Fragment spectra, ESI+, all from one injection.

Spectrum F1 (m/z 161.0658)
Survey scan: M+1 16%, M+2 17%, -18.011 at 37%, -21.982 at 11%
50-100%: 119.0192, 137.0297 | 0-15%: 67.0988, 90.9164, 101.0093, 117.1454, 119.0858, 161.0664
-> Reads as magnesium adduct ion (MgC5H13O4+). Retention 0.6 min.

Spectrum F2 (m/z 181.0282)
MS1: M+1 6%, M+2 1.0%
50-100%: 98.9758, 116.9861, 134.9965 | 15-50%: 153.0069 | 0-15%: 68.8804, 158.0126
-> Reads as calcium adduct ion (CaC6H9N2O2+). Retention 0.7 min.

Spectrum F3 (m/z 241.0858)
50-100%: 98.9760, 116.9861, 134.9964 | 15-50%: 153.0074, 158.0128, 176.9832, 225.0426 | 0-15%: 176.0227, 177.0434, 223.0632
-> Reads as calcium adduct ion (CaC9H17N2O3+). The spectrum may be mixed. Retention 0.6 min.

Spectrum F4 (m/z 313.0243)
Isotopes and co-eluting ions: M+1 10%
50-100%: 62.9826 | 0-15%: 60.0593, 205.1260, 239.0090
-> Reads as inorganic or metal-containing ion. This scan alone may not settle the call. Retention 0.5 min.

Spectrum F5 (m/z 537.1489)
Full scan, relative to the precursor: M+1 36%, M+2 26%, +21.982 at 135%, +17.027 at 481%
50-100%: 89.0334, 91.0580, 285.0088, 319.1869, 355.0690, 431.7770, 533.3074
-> Reads as siloxane background ion. This scan alone may not settle the call. Retention 0.7 min.

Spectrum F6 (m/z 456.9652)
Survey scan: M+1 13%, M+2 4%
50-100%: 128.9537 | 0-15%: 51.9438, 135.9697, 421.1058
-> Reads as inorganic or metal-containing ion. Retention 0.6 min.

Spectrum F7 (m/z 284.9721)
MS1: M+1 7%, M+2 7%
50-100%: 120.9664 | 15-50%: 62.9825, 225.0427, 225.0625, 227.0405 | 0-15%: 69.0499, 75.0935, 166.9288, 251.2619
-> Reads as salt cluster ion (C4H9O8PNa3+). Retention 0.5 min.

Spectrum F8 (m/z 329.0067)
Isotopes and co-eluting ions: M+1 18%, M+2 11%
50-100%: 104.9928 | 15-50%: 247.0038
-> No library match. Tentative formulas, best first: C11H9N2O8S+ 0.14. Retention 0.6 min.

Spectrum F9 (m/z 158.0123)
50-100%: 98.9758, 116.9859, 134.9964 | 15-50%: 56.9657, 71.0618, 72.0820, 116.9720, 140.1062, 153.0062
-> Reads as inorganic or metal-containing ion. The spectrum may be mixed. Retention 0.7 min.

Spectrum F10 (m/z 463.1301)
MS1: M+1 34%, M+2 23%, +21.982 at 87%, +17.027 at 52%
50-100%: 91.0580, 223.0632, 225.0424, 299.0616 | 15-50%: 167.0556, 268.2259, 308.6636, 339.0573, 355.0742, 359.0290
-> Best ion formula, uncertain: C23H22F3N2O3S+. Retention 0.6 min.
Fragment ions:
- 299.0616 C16H13NO3S+•
- 223.0632 C14H9NO2+•
- 91.0580 C4H11S+

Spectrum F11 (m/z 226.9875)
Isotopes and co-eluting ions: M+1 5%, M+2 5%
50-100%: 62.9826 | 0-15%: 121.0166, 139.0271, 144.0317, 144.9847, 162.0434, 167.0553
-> Reads as salt cluster ion (C4H7O5Na4+). Retention 0.5 min.

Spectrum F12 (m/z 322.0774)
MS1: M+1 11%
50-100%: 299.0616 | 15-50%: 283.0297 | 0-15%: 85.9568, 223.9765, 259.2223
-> Reads as siloxane background ion. This scan alone may not settle the call. Retention 0.6 min.

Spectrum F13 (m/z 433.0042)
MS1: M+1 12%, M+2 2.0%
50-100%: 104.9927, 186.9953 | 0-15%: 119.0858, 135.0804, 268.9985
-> Reads as salt cluster ion (C10H15O10Na6+). Retention 0.6 min.

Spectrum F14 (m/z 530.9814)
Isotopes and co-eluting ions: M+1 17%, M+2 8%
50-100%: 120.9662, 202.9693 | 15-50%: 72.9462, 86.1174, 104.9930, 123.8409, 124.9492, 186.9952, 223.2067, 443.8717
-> Reads as inorganic or metal-containing ion. Retention 0.5 min.

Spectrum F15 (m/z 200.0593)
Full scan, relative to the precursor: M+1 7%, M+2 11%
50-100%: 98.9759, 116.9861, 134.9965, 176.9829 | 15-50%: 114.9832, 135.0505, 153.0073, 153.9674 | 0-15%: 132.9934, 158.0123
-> Reads as calcium adduct ion (CaC8H13N2Na+). Retention 0.7 min.

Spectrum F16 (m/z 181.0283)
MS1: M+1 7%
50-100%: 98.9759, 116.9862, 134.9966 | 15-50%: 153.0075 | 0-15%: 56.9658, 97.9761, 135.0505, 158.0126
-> Reads as calcium adduct ion (CaC6H9N2O2+). Retention 0.6 min.

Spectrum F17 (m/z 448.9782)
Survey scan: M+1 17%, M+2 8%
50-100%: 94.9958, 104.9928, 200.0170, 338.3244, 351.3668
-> Reads as inorganic or metal-containing ion. This scan alone may not settle the call. Retention 0.7 min.

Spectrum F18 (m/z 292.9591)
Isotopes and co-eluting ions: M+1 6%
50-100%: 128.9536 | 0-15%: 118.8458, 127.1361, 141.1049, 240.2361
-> Reads as inorganic or metal-containing ion. Retention 0.7 min.

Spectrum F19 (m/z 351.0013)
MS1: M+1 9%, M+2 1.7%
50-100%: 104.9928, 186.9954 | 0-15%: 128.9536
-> Reads as salt cluster ion (C8H12O8Na5+). Retention 0.6 min.

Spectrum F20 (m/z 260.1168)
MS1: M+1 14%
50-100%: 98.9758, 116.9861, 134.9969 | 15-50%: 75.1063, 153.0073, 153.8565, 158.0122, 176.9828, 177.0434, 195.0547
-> Reads as calcium adduct ion (CaC10H22NO4+). Retention 0.7 min.

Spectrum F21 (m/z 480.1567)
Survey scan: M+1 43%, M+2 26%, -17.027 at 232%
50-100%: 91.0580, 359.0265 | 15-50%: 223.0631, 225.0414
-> Reads as siloxane background ion. This scan alone may not settle the call. Retention 0.6 min.

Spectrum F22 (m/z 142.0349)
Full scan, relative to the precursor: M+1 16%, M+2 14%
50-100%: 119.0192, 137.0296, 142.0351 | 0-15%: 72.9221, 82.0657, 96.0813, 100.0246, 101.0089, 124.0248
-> Reads as magnesium adduct ion (MgC4H8NO3+). Retention 0.6 min.

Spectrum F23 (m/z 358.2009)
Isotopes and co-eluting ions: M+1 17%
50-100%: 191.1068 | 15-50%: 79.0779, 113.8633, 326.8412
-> Best ion formula, uncertain: C21H28NO4+. Some main peaks are unassigned, so the spectrum may be mixed. Retention 0.7 min.

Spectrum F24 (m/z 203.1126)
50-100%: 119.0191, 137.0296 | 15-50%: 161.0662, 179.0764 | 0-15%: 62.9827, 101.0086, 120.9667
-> Reads as magnesium adduct ion (MgC8H19O4+). The spectrum may be mixed. Retention 0.6 min.

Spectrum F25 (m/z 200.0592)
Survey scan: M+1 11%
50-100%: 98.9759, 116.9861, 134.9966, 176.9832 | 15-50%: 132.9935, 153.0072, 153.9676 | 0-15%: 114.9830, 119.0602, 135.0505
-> Reads as calcium adduct ion (CaC8H13N2Na+). Retention 0.5 min.

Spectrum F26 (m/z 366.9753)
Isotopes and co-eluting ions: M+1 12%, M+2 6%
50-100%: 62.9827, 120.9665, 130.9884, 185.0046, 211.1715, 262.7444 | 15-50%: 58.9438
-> Reads as inorganic or metal-containing ion. Retention 0.6 min.

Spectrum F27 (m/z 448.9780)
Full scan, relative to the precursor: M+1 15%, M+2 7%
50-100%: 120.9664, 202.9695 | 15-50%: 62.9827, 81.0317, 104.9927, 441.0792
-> Reads as inorganic or metal-containing ion. Retention 0.5 min.

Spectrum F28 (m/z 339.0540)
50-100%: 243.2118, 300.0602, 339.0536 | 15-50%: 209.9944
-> Reads as inorganic or metal-containing ion. This scan alone may not settle the call. Retention 0.6 min.

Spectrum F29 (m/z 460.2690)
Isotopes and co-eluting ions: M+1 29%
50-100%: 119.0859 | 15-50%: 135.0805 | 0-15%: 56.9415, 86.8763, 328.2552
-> Best ion formula, uncertain: C26H38NO6+. This scan alone may not settle the call. Retention 0.6 min.
Fragment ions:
- 135.0805 C9H11O+
- 119.0859 C9H11+

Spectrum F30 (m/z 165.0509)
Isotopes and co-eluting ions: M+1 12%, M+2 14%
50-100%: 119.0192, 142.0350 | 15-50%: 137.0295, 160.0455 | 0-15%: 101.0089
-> Reads as magnesium adduct ion (MgC6H9N2O2+). Retention 0.6 min.

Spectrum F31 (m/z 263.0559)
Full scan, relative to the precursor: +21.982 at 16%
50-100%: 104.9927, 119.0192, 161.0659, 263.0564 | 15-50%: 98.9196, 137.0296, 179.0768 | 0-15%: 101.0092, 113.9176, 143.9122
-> Reads as inorganic or metal-containing ion. This scan alone may not settle the call. Retention 0.6 min.

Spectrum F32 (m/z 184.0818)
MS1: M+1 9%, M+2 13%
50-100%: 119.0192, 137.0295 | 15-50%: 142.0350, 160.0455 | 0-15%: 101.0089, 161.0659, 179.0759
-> Reads as magnesium adduct ion (MgC7H14NO3+). Retention 0.6 min.

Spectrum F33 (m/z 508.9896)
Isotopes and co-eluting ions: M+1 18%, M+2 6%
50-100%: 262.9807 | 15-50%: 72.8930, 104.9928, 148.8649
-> Reads as inorganic or metal-containing ion. Retention 0.7 min.

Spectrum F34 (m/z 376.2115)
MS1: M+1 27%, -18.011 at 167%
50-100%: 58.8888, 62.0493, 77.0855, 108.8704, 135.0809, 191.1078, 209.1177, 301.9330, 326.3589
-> Likely Bisphenol A (2,3-dihydroxypropyl) glycidyl ether, CC(C)(c1ccc(OCC(O)CO)cc1)c1ccc(OCC2CO2)cc1 (C21H26O5, [M+NH4]+). Some main peaks are unassigned, so the spectrum may be mixed. Retention 0.7 min.

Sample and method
Organism: Homo sapiens
Instrument: Thermo Scientific Q Exactive Orbitrap
Material: cerebrospinal fluid
Method: lipidomics positive mode
Clinical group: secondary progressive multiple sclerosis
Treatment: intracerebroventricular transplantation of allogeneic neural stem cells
Time: 1 month after transplantation
Sample: time group: FU1
Study: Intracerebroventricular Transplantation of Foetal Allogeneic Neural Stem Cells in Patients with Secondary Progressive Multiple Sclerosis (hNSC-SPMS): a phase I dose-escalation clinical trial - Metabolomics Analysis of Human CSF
